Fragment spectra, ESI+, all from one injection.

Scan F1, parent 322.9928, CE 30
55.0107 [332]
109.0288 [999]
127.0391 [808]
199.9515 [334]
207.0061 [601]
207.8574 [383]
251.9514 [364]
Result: Best ion formula, uncertain: C6H13O11P2+. This scan alone may not settle the call. Much of the strong signal is not assigned to this ion. Retention 38 s.

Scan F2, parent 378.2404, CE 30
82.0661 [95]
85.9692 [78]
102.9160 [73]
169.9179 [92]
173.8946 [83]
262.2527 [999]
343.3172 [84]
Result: Best ion formula, uncertain: C18H37NO5P+. Retention 38 s.

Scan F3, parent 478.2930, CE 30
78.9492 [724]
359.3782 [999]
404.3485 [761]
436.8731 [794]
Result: Best ion formula, uncertain: C23H45NO7P+. This scan alone may not settle the call. Much of the strong signal is not assigned to this ion. Retention 39 s.

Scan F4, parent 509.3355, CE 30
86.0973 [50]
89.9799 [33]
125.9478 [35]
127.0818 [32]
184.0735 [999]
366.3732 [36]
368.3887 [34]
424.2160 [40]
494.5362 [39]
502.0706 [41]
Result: Best ion formula, uncertain: C24H50N2O7P+. Confidence 0.68. Retention 39 s.
Structure candidates for C24H49N2O7P [M+H]+, most likely first: CCCCCCCCCCCCCCCC(=O)NC(COP(=O)([O-])OCC[N+](C)(C)C)C(=O)O, p=43% | other, p=57%
Peaks: 86.0973 C5H12N+ | 184.0735 C5H15NO4P+

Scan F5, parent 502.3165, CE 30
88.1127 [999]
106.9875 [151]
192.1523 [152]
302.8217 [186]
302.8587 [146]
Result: Candidate ion formulas, none certain: C29H44NO6+ (54% of fragment height). Retention 40 s.

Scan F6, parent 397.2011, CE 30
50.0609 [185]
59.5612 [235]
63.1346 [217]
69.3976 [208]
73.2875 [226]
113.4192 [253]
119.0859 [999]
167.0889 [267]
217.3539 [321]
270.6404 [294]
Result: Best ion formula, uncertain: C24H29O5+. Much of the strong signal is not assigned to this ion. Retention 41 s.

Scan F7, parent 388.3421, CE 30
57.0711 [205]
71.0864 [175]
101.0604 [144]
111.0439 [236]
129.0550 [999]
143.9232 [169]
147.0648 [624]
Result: C22H46NO4+; most likely C22H42O4 as [M+NH4]+. No structure assigned. This scan alone may not settle the call. Confidence 0.71. Retention 41 s.
Structure candidates for C22H42O4 [M+NH4]+, most likely first: Dioctyl adipate, CCCCCCCCOC(=O)CCCCC(=O)OCCCCCCCC, p=30% | Di(2-ethylhexyl) adipate, CCCCC(CC)COC(=O)CCCCC(=O)OCC(CC)CCCC, p=16% | 6-hexadecoxy-6-oxohexanoic acid, CCCCCCCCCCCCCCCCOC(=O)CCCCC(=O)O, p=3% | other, p=51%
Peaks: 57.0711 C4H9+ | 71.0864 C5H11+ | 101.0604 C5H9O2+ | 111.0439 C6H7O2+ | 129.0550 C6H9O3+

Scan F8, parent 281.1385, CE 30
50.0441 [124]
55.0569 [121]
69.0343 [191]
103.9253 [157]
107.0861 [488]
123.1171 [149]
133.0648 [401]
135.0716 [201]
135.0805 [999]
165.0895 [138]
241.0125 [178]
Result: Best ion formula, uncertain: C15H21O5+. This scan alone may not settle the call. Confidence 0.77. Retention 42 s.
Structure candidates for C15H20O5 [M+H]+, most likely first: C=C(C)C(=O)OC1C2CC3C(COC31)C2COC(C)=O, p=7% | 4-(4-acetyloxy-2,3,5-trimethylphenoxy)butanoic acid, CC(=O)Oc1c(C)cc(OCCCC(=O)O)c(C)c1C, p=3% | other, p=90%
Peaks: 69.0343 C4H5O+ | 107.0861 C8H11+ (loss of C7H10O5) | 123.1171 C9H15+ (loss of C6H6O5) | 133.0648 C9H9O+ (loss of C6H12O4) | 135.0805 C9H11O+ (loss of C6H10O4)

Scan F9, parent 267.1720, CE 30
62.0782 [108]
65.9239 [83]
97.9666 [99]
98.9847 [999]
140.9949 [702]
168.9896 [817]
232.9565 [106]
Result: Tentatively Tributyl phosphate, CCCCOP(=O)(OCCCC)OCCCC or a related isomer (C12H27O4P, [M+H]+). Much of the strong signal is not assigned to this ion. The spectrum may be mixed. Retention 42 s.

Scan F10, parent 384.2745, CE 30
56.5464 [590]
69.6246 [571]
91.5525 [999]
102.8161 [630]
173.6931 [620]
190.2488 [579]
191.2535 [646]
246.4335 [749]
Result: Best ion formula, uncertain: C21H38NO5+. This scan alone may not settle the call. Much of the strong signal is not assigned to this ion. Retention 42 s.

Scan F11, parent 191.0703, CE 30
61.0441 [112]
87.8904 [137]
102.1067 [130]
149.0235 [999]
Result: Best ion formula, uncertain: C11H11O3+. Confidence 0.80. The spectrum may be mixed. Retention 44 s.
Peaks: 149.0235 C8H5O3+ (loss of C3H6)

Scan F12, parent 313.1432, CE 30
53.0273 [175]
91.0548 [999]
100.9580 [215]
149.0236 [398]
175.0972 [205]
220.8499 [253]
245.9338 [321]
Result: Tentatively Benzyl butyl phthalate, CCCCOC(=O)c1ccccc1C(=O)OCc1ccccc1 or a related isomer (C19H20O4, [M+H]+). Likely class: Benzene and substituted derivatives. Confidence 0.64. Retention 45 s.
Structure candidates for C19H20O4 [M+H]+, most likely first: Benzyl butyl phthalate, CCCCOC(=O)c1ccccc1C(=O)OCc1ccccc1, p=64% | other, p=36%
Peaks: 91.0548 C7H7+ | 149.0236 C8H5O3+ (loss of C11H16O) | 175.0972 C8H15O4+ (loss of C11H6)

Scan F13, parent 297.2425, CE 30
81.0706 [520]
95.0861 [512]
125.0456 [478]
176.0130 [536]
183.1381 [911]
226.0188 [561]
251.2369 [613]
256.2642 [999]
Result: Best ion formula, uncertain: C18H33O3+. Much of the strong signal is not assigned to this ion. Retention 46 s.

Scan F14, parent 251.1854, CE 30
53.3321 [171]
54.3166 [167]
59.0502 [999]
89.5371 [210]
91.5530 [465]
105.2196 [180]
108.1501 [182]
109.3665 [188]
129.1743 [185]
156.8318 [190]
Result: Best ion formula, uncertain: C12H27O5+. Much of the strong signal is not assigned to this ion. The spectrum may be mixed. Retention 46 s.

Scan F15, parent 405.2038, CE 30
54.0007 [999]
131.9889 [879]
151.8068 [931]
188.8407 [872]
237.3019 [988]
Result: Best ion formula, uncertain: C21H34KO5+. Another ion of the same compound would help confirm this. Much of the strong signal is not assigned to this ion. Retention 47 s.

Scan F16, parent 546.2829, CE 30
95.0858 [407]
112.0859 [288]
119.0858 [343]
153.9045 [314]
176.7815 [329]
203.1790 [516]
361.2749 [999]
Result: Best ion formula, uncertain: C26H45NO9P+. Confidence 0.72. Retention 47 s.
Peaks: 95.0858 C7H11+ | 119.0858 C9H11+ | 361.2749 C23H37O3+ (loss of C3H8NO6P)

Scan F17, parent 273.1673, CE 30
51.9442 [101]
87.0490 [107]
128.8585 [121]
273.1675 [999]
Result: Best ion formula, uncertain: C12H26NaO5+. Another ion of the same compound would help confirm this. Retention 48 s.

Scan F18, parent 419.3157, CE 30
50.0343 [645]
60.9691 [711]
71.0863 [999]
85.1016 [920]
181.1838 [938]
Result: Tentatively Bis(3,5,5-trimethylhexyl) phthalate, CC(CCOC(=O)c1ccccc1C(=O)OCCC(C)CC(C)(C)C)CC(C)(C)C or a related isomer (C26H42O4, [M+H]+). Much of the strong signal is not assigned to this ion. Retention 49 s.

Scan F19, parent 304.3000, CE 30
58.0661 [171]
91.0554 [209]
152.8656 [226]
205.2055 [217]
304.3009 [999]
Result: Best ion formula, uncertain: C21H38N+. Retention 49 s.

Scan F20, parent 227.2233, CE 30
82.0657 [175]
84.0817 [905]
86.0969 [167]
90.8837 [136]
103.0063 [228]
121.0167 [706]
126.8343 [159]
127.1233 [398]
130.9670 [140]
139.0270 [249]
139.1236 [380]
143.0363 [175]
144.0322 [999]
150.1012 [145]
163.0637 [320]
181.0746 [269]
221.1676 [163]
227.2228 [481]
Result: Best ion formula, uncertain: C12H27N4+. Much of the strong signal is not assigned to this ion. The spectrum may be mixed. Retention 50 s.

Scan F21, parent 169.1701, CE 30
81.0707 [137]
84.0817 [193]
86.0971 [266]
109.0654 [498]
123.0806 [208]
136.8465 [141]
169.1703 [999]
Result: Best ion formula, uncertain: C10H21N2+. This spectrum alone may not be enough to confirm it. The spectrum may be mixed. Retention 50 s.

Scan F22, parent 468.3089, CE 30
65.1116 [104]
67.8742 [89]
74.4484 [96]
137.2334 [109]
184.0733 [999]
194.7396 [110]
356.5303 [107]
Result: The ion is C22H47NO7P+. This scan alone may not settle the call. Confidence 0.98. Retention 53 s.
Peaks: 184.0733 C9H12O4+•

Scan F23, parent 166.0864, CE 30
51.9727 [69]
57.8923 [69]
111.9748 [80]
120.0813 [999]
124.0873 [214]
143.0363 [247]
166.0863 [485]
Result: C9H12NO2+; most likely C9H11NO2 as [M+H]+. No structure assigned. This scan alone may not settle the call. Confidence 0.73. The spectrum may be mixed. Retention 53 s.
Structure candidates for C9H11NO2 [M+H]+, most likely first: Phenylalanine, NC(Cc1ccccc1)C(=O)O, p=25% | other, p=75%
Peaks: 120.0813 C8H10N+ (loss of CH2O2) | 166.0863 precursor

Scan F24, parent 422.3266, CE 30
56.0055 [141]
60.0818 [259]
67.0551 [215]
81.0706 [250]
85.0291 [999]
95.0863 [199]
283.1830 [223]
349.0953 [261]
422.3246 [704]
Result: Candidate ion formulas, none certain: C25H44NO4+ (56% of fragment height). If C25H44NO4+: assigned ions: 95.0863 C7H11+, 85.0291 C4H5O2+, 81.0706 C6H9+, 67.0551 C5H7+, 60.0818 C3H10N+. Retention 54 s.

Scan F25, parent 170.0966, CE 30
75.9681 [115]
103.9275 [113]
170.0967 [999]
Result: Best ion formula, uncertain: C12H12N+. This scan alone may not settle the call. The spectrum may be mixed. Retention 54 s.

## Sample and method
Organism: Homo sapiens
Mass spectrometer: Thermo Q Exactive Orbitrap
Study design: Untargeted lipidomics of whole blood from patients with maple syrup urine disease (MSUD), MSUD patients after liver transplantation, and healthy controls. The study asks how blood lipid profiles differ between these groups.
Method: reversed-phase C18, positive mode
Clinical group: healthy control
Extract: methanol
Material: whole blood
Run details: disease state: Healthy control
Project: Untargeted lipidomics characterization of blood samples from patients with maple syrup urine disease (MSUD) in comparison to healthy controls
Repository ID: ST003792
